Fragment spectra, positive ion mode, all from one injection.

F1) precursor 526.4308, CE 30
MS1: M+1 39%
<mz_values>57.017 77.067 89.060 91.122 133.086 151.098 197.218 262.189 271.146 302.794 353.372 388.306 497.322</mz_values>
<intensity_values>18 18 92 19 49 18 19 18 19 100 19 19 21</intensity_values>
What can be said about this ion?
Not annotated. RT 1053 s.

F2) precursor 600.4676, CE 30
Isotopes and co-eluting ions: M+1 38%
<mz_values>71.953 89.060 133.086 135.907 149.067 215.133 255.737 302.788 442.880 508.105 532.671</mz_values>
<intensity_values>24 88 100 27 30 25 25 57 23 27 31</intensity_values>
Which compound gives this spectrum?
[M+NH4]+ of C30H62O10; a weak lead is Polidocanol, CCCCCCCCCCCCOCCOCCOCCOCCOCCOCCOCCOCCOCCO or something close to it. Much of the strong signal is not assigned to this ion. RT 1061 s.

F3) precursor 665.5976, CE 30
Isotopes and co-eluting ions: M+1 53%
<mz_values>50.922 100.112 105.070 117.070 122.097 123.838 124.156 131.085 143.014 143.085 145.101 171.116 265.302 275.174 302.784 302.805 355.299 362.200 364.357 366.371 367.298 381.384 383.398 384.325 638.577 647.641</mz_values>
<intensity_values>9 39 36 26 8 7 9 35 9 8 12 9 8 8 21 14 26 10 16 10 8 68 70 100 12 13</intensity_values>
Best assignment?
Unknown. RT 1059 s.

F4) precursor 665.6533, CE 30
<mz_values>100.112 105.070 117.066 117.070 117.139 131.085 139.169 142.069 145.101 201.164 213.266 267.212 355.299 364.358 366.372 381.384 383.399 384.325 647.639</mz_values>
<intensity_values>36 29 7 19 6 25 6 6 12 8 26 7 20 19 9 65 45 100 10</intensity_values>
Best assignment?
Likely formula C42H84N2O3 ([M+H]+, ion C42H85N2O3+). The spectrum may be mixed. RT 1052 s.

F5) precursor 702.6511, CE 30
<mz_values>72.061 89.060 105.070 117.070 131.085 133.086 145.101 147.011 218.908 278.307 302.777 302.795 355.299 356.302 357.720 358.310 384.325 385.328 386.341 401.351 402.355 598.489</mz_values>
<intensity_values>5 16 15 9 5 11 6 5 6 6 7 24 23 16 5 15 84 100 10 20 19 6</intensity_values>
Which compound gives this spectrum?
No confident match or formula. The spectrum may be mixed. RT 1056 s.

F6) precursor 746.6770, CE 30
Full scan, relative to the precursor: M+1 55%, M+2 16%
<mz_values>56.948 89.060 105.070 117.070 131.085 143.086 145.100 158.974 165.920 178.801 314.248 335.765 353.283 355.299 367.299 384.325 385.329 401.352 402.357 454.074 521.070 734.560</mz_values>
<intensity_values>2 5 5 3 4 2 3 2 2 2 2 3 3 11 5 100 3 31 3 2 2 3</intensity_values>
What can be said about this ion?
No confident match or formula. RT 1052 s.

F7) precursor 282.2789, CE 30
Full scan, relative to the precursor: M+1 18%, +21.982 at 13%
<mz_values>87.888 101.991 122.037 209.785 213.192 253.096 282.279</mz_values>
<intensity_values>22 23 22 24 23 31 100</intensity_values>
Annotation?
Ion formula probably C18H36NO+. Much of the strong signal is not assigned to this ion. RT 1060 s.

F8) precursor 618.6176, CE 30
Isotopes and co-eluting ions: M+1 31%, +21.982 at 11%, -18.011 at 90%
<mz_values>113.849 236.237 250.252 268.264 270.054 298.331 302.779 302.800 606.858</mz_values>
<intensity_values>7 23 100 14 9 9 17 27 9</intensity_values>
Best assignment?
Ion formula probably C41H80NO2+. RT 1053 s.

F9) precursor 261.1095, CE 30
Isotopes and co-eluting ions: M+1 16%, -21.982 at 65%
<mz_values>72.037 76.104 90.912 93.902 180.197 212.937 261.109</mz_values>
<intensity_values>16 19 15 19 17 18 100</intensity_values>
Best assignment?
The ion is C13H18NaO4+. Another ion of the same compound would help confirm this. RT 1053 s.

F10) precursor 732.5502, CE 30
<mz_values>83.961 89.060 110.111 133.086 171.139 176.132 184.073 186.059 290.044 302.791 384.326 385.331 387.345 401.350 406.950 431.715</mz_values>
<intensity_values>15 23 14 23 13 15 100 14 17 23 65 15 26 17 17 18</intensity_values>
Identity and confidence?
No confident match or formula. The spectrum may be mixed. RT 1060 s.

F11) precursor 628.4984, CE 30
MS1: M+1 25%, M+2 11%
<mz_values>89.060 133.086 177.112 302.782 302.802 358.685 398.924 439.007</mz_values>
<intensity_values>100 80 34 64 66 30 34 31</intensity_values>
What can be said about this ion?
Ion formula probably C32H70NO10+. Much of the strong signal is not assigned to this ion. RT 1054 s.

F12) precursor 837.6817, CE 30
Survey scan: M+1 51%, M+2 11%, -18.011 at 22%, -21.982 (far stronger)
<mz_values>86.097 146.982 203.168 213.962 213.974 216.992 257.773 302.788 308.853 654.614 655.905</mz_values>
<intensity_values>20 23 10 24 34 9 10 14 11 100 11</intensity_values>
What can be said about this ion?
The ion is C47H95N2NaO6P+. A better scan would help confirm this. RT 1055 s.

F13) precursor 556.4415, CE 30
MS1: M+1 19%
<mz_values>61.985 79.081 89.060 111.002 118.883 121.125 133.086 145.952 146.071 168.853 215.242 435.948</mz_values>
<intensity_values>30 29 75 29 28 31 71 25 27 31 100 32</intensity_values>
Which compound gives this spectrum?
Likely formula C28H58O9 ([M+NH4]+, ion C28H62NO9+). Much of the strong signal is not assigned to this ion. RT 1057 s.

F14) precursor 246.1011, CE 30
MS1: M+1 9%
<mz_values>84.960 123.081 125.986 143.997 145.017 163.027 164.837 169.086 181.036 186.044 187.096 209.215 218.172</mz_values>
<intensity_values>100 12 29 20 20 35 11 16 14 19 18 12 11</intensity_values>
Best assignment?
Likely calcium adduct ion: CaC9H20NO4+. RT 1055 s.

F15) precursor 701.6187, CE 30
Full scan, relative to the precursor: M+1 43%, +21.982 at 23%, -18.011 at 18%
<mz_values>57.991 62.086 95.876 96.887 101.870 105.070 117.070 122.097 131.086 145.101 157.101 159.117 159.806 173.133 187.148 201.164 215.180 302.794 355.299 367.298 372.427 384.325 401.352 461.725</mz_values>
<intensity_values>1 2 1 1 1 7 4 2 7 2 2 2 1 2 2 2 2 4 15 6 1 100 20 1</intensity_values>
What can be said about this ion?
Ion formula probably C44H81N2O4+. Class: Fatty Acyls. RT 1057 s.
Ranked candidates for C44H80N2O4 [M+H]+: CCCCCCC(O)CCCCCCCCCCC(=O)NCc1cccc(CNC(=O)CCCCCCCCCCC(O)CCCCCC)c1 0.51; not listed 0.49
Peak formulas, by exact mass: 105.070 C8H9+; 131.086 C10H11+

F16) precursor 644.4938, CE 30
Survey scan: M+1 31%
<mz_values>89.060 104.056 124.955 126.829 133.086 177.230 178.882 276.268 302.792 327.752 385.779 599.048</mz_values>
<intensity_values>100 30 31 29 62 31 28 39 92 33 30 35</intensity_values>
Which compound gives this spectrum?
Likely formula C32H66O11 ([M+NH4]+, ion C32H70NO11+). Much of the strong signal is not assigned to this ion. RT 1054 s.

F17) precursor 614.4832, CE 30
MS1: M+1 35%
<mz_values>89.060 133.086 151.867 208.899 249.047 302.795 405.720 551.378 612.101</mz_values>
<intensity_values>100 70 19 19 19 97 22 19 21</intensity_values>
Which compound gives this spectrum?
Ion formula probably C31H68NO10+. Much of the strong signal is not assigned to this ion. RT 1055 s.

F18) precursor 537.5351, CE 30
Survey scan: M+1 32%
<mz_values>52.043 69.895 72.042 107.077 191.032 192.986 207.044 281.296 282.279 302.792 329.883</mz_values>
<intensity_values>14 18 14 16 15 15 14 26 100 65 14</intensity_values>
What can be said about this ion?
Ion formula probably C34H69N2O2+. Much of the strong signal is not assigned to this ion. RT 1057 s.

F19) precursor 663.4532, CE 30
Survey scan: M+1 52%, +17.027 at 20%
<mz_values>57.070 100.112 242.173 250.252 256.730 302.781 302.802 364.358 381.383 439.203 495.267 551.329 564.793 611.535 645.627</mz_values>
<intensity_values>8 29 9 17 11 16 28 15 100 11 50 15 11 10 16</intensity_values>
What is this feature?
Likely formula C42H63O4P ([M+H]+, ion C42H64O4P+). RT 1052 s.

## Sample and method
Instrument: Thermo Q Exactive HF-X Orbitrap
Preparation in this study: Cells treated 24 h, MTBE/methanol lipid extraction with SPLASH LIPIDOMIX internal standard; reversed phase C30 LC, Q Exactive HF-X, polarity switching, MS 200-1400 m/z.
Method: data-dependent MS2, positive mode
Run type: pooled QC
Sample: material: Hep3B Cells; chromatography: Reversed phase; Thermo Accucore C30 (150 x 2.1mm,2.6um)
Study: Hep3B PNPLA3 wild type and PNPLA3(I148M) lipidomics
